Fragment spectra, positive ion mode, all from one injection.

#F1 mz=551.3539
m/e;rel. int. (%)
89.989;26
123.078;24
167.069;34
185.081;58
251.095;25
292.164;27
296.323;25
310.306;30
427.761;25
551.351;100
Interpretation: Tentative composition C29H52NaO8+. A better scan would help confirm this. Eluted at 9.4 min.

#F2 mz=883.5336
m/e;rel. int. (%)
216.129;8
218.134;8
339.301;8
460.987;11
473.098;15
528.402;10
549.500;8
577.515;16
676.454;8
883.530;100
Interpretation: Tentative composition C45H81NaO13P+. This ion alone may not settle the call. (p = 0.63). Eluted at 9.5 min.

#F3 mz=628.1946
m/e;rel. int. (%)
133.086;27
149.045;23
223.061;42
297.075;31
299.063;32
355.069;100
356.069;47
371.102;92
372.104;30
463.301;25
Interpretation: Likely siloxane background ion. A better scan would help confirm this. (p = 0.93). Eluted at 9.5 min.

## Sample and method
Species: Pseudomonas aeruginosa
Acquired on: maXis
Preparation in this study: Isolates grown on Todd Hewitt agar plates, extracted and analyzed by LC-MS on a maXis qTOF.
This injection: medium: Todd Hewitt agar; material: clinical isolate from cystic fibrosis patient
Dataset: CF Strains Todd Hewitt Agar
Tags: Cystic fibrosis, bacterial isolates
